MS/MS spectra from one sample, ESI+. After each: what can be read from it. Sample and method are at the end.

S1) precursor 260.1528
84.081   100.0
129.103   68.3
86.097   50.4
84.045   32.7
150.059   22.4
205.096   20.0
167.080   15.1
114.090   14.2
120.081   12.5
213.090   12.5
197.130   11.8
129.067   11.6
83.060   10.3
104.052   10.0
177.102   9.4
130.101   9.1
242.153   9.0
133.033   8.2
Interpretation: Small ions: 86.097 C5H12N+, 84.081 C5H10N+, 84.045 C4H6NO+, 83.060 C4H7N2+. Possible markers: 86.097 (leucine or isoleucine immonium), 84.081 (lysine or pipecolate immonium), 84.045 (glutamate or glutamine fragment). Observed at 33 s.

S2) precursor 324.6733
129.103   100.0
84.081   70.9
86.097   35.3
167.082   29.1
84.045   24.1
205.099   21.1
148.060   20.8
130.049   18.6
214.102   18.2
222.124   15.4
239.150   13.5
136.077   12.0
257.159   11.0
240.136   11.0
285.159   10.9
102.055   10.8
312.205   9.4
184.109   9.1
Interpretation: Small ions: 102.055 C4H8NO2+, 86.097 C5H12N+, 84.081 C5H10N+, 84.045 C4H6NO+. Possible markers: 86.097 (leucine or isoleucine immonium), 84.081 (lysine or pipecolate immonium), 84.045 (glutamate or glutamine fragment). Observed at 38 s.

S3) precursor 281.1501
136.075   100.0 C8H10NO+
165.055   27.0 C9H9O3+
119.049   26.2 C8H7O+
72.081   19.4 C4H10N+
123.045   12.7 C7H7O2+
91.055   11.6 C7H7+
147.045   8.3
182.081   8.1 C9H12NO3+ (loss of C5H9NO)
137.079   5.4
84.082   4.8 C5H10N+
120.079   3.5
201.045   2.9
110.071   2.3
129.099   2.3
73.084   2.1
95.051   2.1
118.065   2.1
92.054   2.0
Interpretation: Likely formula C14H20N2O4 ([M+H]+, ion C14H21N2O4+). Class: Carboxylic acids and derivatives. Observed at 40 s.
Ranked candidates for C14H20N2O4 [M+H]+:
Val-Tyr, CC(C)C(N)C(=O)NC(Cc1ccc(O)cc1)C(=O)O 30%
CCCC(N)C(=O)NC(Cc1ccc(O)cc1)C(=O)O 4%
none of these 66%

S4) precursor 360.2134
86.097   100.0 C5H12N+
185.166   78.8
148.060   66.3 C5H10NO4+
247.129   44.4
72.081   20.0 C4H10N+
130.050   17.7 C5H8NO3+
213.158   10.4 C11H21N2O2+
186.167   9.3
248.133   4.9
87.101   4.8
143.046   4.1
261.145   3.9
129.103   3.1
159.113   2.7
120.082   2.6
Interpretation: [M+H]+ of C16H29N3O6; a weak lead is Ile-Val-Glu, CCC(C)C(N)C(=O)NC(C(=O)NC(CCC(=O)O)C(=O)O)C(C)C or something close to it. Class: Polypeptides. Observed at 43 s.
Ranked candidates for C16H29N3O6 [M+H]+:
Leu-Val-Glu, CC(C)CC(N)C(=O)NC(C(=O)NC(CCC(=O)O)C(=O)O)C(C)C 18%
Ile-Val-Glu, CCC(C)C(N)C(=O)NC(C(=O)NC(CCC(=O)O)C(=O)O)C(C)C 9%
Val-Leu-Glu, CC(C)CC(NC(=O)C(N)C(C)C)C(=O)NC(CCC(=O)O)C(=O)O 4%
none of these 69%

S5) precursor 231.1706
86.097   100.0 C5H12N+
85.029   78.6 C4H5O2+
116.070   38.8 C5H10NO2+
70.066   19.1 C4H8N+
84.044   13.4 C4H6NO+
84.080   10.3 C5H10N+
130.033   9.1
144.102   8.3 C7H14NO2+ (loss of C4H9NO)
112.022   8.3
86.033   7.1
173.079   6.0
129.102   5.0
Interpretation: [M+H]+ of C11H22N2O3; a weak lead is ValylIsoleucine, CCC(C)C(NC(=O)C(N)C(C)C)C(=O)O or something close to it. Class: Carboxylic acids and derivatives. Observed at 49 s.

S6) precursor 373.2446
147.076   100.0 C5H11N2O3+
130.050   94.8 C5H8NO3+
86.097   33.1 C5H12N+
260.158   26.7 C11H22N3O4+
199.180   18.4 C11H23N2O+
129.103   10.0
243.135   7.2
148.078   6.8
136.073   5.7
102.056   4.7
Interpretation: [M+H]+ of C17H32N4O5; a weak lead is Ile-Ile-Gln, CCC(C)C(N)C(=O)NC(C(=O)NC(CCC(N)=O)C(=O)O)C(C)CC or something close to it. Class: Polypeptides. Observed at 65 s.
Ranked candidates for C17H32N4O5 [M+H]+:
Leu-Leu-Gln, CC(C)CC(N)C(=O)NC(CC(C)C)C(=O)NC(CCC(N)=O)C(=O)O 12%
Ile-Ile-Gln, CCC(C)C(N)C(=O)NC(C(=O)NC(CCC(N)=O)C(=O)O)C(C)CC 9%
Leu-Ile-Gln, CCC(C)C(NC(=O)C(N)CC(C)C)C(=O)NC(CCC(N)=O)C(=O)O 8%
Ile-Leu-Gln, CCC(C)C(N)C(=O)NC(CC(C)C)C(=O)NC(CCC(N)=O)C(=O)O 7%
none of these 64%

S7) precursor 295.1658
86.097   100.0 C5H12N+
120.081   62.6
136.075   50.6 C8H10NO+
165.054   20.1 C9H9O3+
84.045   19.3 C4H6NO+
166.086   12.9 C9H12NO2+
182.078   11.4
119.048   9.1 C8H7O+
123.043   8.8 C7H7O2+
103.054   8.7 C8H7+
121.084   6.2
147.046   5.7
129.104   5.7
130.085   5.7 C6H12NO2+
91.054   5.6 C7H7+
166.056   5.5
69.072   4.8
102.055   4.5 C4H8NO2+
Interpretation: [M+H]+ of C15H22N2O4; a weak lead is H-Leu-Tyr-OH, CC(C)CC(N)C(=O)NC(Cc1ccc(O)cc1)C(=O)O or something close to it. Class: Carboxylic acids and derivatives. Observed at 69 s.
Ranked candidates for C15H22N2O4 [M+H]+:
H-Leu-Tyr-OH, CC(C)CC(N)C(=O)NC(Cc1ccc(O)cc1)C(=O)O 55%
Ile-Tyr, CCC(C)C(N)C(=O)NC(Cc1ccc(O)cc1)C(=O)O 9%
none of these 36%

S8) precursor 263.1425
86.097   100.0 C5H12N+
159.092   35.0 C10H11N2+
84.044   20.9 C4H6NO+
132.081   19.2 C9H10N+
261.132   18.1
144.078   15.6 C10H10N+
150.057   11.4 C5H12NO2S+
104.056   11.3
133.032   11.3 C5H9O2S+
142.065   11.1 C10H8N+
130.064   10.8 C9H8N+
170.059   8.7
102.053   6.3 C4H8NO2+
84.081   5.3 C5H10N+
117.057   5.1
197.131   5.0
Interpretation: [M+H]+ of C11H22N2O3S; a weak lead is Leu-met, CSCCC(NC(=O)C(N)CC(C)C)C(=O)O or something close to it. Class: Carboxylic acids and derivatives. Observed at 69 s.

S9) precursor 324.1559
120.080   100.0
166.087   44.6
121.086   12.1
131.079   11.6 C5H11N2O2+
253.120   10.8
129.102   9.4
207.110   8.8 C11H15N2O2+
60.047   8.3
167.087   7.5
213.124   7.4
172.110   7.1 C12H14N+
144.082   7.0
132.080   6.2 C9H10N+
136.076   5.8 C8H10NO+
189.101   5.8 C11H13N2O+
177.088   5.5
172.077   5.3
Interpretation: [M+H]+ of C15H21N3O5; probably Ala-Ser-Phe, CC(N)C(=O)NC(CO)C(=O)NC(Cc1ccccc1)C(=O)O or a near isomer. Observed at 82 s.
Ranked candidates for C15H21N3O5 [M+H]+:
Ala-Ser-Phe, CC(N)C(=O)NC(CO)C(=O)NC(Cc1ccccc1)C(=O)O 75%
none of these 25%

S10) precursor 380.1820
120.081   100.0
219.150   23.9 C13H19N2O+
150.058   15.2
201.123   13.4 C9H17N2O3+
213.088   12.4
102.057   11.4
167.083   11.2 C13H11+
72.081   9.6 C4H10N+
261.090   8.1
229.118   6.2 C10H17N2O4+
331.215   6.1
103.059   5.9
73.083   4.3
Interpretation: [M+H]+ of C18H25N3O6; a weak lead is Asp-Val-Phe, CC(C)C(NC(=O)C(N)CC(=O)O)C(=O)NC(Cc1ccccc1)C(=O)O or something close to it. Observed at 86 s.

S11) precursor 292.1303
188.071   100.0 C11H10NO2+
146.059   50.4 C9H8NO+
159.091   14.9 C10H11N2+
144.082   14.3
136.075   13.5 C8H10NO+
132.080   9.2 C9H10N+
189.074   8.5
118.065   8.3 C8H8N+
170.060   7.0 C11H8NO+
130.066   6.5 C9H8N+
120.081   6.4
147.063   4.3
119.049   4.2 C8H7O+
183.092   3.3
205.099   3.2
91.055   2.7
142.064   2.7
129.103   2.3
Interpretation: [M+H]+ of C14H17N3O4; a weak lead is NC(CO)C(=O)NC(Cc1c[nH]c2ccccc12)C(=O)O or something close to it. Class: Carboxylic acids and derivatives. Observed at 94 s.
Ranked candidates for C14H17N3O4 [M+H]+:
NC(CO)C(=O)NC(Cc1c[nH]c2ccccc12)C(=O)O 68%
none of these 32%

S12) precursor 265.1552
120.081   100.0
103.055   13.2 C8H7+
121.085   10.3
129.099   1.7
104.057   1.4
Interpretation: Likely formula C14H20N2O3 ([M+H]+, ion C14H21N2O3+). This scan alone may not settle the call. Observed at 105 s.

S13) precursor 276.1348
188.071   100.0 C11H10NO2+ (loss of C3H8N2O)
146.060   56.8 C9H8NO+
144.081   14.4 C10H10N+
159.092   14.0 C10H11N2+
170.059   11.7 C11H8NO+
118.065   11.6 C8H8N+
132.081   9.6 C9H10N+
189.074   9.3
130.065   8.0 C9H8N+
205.097   5.6 C11H13N2O2+ (loss of C3H5NO)
147.063   4.1
142.065   3.4
160.078   1.7
143.067   1.6
230.127   1.6
158.083   1.5
145.089   1.3
206.101   1.3
Interpretation: [M+H]+ of C14H17N3O3; probably Alanyl-tryptophan, CC(N)C(=O)NC(Cc1c[nH]c2ccccc12)C(=O)O or a near isomer. Class: Carboxylic acids and derivatives. Observed at 107 s.
Ranked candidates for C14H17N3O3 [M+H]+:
Alanyl-tryptophan, CC(N)C(=O)NC(Cc1c[nH]c2ccccc12)C(=O)O 71%
none of these 29%

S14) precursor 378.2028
136.076   100.0 C8H10NO+
116.071   24.4 C5H10NO2+
235.146   15.8 C18H19+
72.082   9.3 C4H10N+
137.078   7.4
70.065   5.9 C4H8N+
169.131   5.5 C9H17N2O+
279.133   4.9 C14H19N2O4+ (loss of C5H9NO)
210.029   2.6
Interpretation: [M+H]+ of C19H27N3O5; a weak lead is Tyr-Val-Pro, CC(C)C(NC(=O)C(N)Cc1ccc(O)cc1)C(=O)N1CCCC1C(=O)O or something close to it. Class: Carboxylic acids and derivatives. Observed at 108 s.
Ranked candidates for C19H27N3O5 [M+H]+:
Val-Tyr-Pro, CC(C)C(N)C(=O)NC(Cc1ccc(O)cc1)C(=O)N1CCCC1C(=O)O 27%
Tyr-Val-Pro, CC(C)C(NC(=O)C(N)Cc1ccc(O)cc1)C(=O)N1CCCC1C(=O)O 20%
none of these 53%

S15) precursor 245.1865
86.097   100.0 C5H12N+
85.029   49.7 C4H5O2+
87.100   13.7
69.070   13.0 C5H9+
144.101   8.9 C7H14NO2+
132.103   8.6 C6H14NO2+
88.022   8.3
156.102   3.4
Interpretation: Best ion formula, uncertain: C12H25N2O3+. This scan alone may not settle the call. Observed at 116 s.
Ranked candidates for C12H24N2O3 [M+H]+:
Leucylleucine, CC(C)CC(N)C(=O)NC(CC(C)C)C(=O)O 7%
Isoleucylisoleucine, CCC(C)C(N)C(=O)NC(C(=O)O)C(C)CC 4%
H-Leu-Ile-OH, CCC(C)C(NC(=O)C(N)CC(C)C)C(=O)O 4%
none of these 85%

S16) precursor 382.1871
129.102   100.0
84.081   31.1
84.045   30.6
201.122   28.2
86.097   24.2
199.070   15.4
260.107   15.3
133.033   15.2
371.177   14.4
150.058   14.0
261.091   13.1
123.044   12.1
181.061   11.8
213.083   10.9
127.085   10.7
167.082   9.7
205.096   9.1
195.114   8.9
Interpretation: Small ions: 86.097 C5H12N+, 84.081 C5H10N+, 84.045 C4H6NO+. Possible markers: 86.097 (leucine or isoleucine immonium), 84.081 (lysine or pipecolate immonium), 84.045 (glutamate or glutamine fragment). Observed at 123 s.

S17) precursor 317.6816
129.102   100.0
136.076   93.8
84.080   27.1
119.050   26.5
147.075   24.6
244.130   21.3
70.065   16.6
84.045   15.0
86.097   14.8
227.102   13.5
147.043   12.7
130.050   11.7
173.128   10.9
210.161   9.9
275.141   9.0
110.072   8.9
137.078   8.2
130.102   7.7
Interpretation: Small ions: 86.097 C5H12N+, 84.080 C5H10N+, 84.045 C4H6NO+, 70.065 C4H8N+. Possible markers: 84.080 (lysine or pipecolate immonium), 70.065 (proline immonium). Observed at 134 s.

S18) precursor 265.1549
120.081   100.0
72.081   36.1 C4H10N+
166.086   14.1 C9H12NO2+ (loss of C5H9NO)
121.083   10.0
116.071   6.5 C5H10NO2+
103.053   6.5 C8H7+
70.065   1.9
167.085   1.9
131.049   1.9
149.059   1.7
73.085   1.7
110.073   1.3
86.098   1.2
Interpretation: Likely formula C14H20N2O3 ([M+H]+, ion C14H21N2O3+). Class: Carboxylic acids and derivatives. Observed at 134 s.
Ranked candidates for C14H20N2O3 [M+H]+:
Valylphenylalanine, CC(C)C(N)C(=O)NC(Cc1ccccc1)C(=O)O 10%
none of these 90%

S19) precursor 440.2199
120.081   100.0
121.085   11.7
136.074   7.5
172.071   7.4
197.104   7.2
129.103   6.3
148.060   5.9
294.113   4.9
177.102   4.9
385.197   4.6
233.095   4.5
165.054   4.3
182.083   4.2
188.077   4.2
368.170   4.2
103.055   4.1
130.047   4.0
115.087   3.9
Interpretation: Not annotated. Observed at 136 s.

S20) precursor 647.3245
231.099   100.0
229.119   87.4
171.113   77.6 C8H15N2O2+
360.139   54.9 C14H22N3O8+
383.191   42.8
259.094   42.7
203.103   41.7
254.151   41.3 C17H20NO+
247.129   39.9
530.245   39.9 C22H36N5O10+
272.161   37.9
647.324   35.8 C27H47N6O12+ precursor
143.117   31.9 C7H15N2O+
431.178   29.1 C17H27N4O9+
284.126   25.7 C17H18NO3+
401.204   24.8 C17H29N4O7+
213.087   24.5
477.221   23.9
Interpretation: Likely formula C27H46N6O12 ([M+H]+, ion C27H47N6O12+). Class: Carboxylic acids and derivatives. This scan alone may not settle the call. Observed at 138 s.

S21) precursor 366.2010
129.102   100.0
240.135   38.3
84.081   27.6 C5H10N+
102.055   19.7 C4H8NO2+
86.096   18.9 C5H12N+
84.045   16.5 C4H6NO+
339.204   15.8
321.191   13.9
210.160   12.8
132.102   11.7 C6H14NO2+
222.124   10.0
136.075   9.9 C8H10NO+
197.129   9.7 C10H17N2O2+
195.111   9.1 C10H15N2O2+
357.214   8.5
223.110   8.1 C16H15O+
309.159   7.6
110.071   7.4 C5H8N3+
Interpretation: Likely formula C18H27N3O5 ([M+H]+, ion C18H28N3O5+). This scan alone may not settle the call. Observed at 139 s.
Ranked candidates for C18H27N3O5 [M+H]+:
Ile-Ala-Tyr, CCC(C)C(N)C(=O)NC(C)C(=O)NC(Cc1ccc(O)cc1)C(=O)O 6%
Leu-Ala-Tyr, CC(C)CC(N)C(=O)NC(C)C(=O)NC(Cc1ccc(O)cc1)C(=O)O 5%
none of these 89%

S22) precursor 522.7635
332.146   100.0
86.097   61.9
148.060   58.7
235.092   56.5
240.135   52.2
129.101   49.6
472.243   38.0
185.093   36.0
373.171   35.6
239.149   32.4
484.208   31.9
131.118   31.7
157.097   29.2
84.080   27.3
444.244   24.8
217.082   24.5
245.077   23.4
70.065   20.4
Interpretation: Small ions: 86.097 C5H12N+, 84.080 C5H10N+, 70.065 C4H8N+. Possible markers: 86.097 (leucine or isoleucine immonium), 84.080 (lysine or pipecolate immonium), 70.065 (proline immonium). Observed at 142 s.

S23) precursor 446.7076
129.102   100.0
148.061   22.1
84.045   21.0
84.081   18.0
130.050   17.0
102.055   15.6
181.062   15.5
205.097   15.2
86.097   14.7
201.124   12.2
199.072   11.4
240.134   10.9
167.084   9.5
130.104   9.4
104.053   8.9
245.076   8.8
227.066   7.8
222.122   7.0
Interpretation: Small ions: 102.055 C4H8NO2+, 86.097 C5H12N+, 84.081 C5H10N+, 84.045 C4H6NO+. Possible markers: 84.081 (lysine or pipecolate immonium), 84.045 (glutamate or glutamine fragment). Observed at 146 s.

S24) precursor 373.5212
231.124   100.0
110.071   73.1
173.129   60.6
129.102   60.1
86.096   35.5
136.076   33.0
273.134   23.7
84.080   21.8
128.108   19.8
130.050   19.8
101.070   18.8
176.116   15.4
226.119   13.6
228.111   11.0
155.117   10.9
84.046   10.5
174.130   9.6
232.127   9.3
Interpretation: Small ions: 128.108 C7H14NO+, 101.070 C4H9N2O+, 86.096 C5H12N+, 84.080 C5H10N+. Possible markers: 86.096 (leucine or isoleucine immonium), 84.080 (lysine or pipecolate immonium). Observed at 148 s.

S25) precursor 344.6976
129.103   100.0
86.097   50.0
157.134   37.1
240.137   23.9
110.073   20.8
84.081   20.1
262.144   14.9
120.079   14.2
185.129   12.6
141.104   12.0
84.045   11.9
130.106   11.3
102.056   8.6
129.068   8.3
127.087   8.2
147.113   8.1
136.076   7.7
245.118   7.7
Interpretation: Small ions: 86.097 C5H12N+, 84.081 C5H10N+, 84.045 C4H6NO+. Possible markers: 86.097 (leucine or isoleucine immonium), 84.081 (lysine or pipecolate immonium). Observed at 148 s.

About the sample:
Organism: Mus musculus
Instrument: impact
Method: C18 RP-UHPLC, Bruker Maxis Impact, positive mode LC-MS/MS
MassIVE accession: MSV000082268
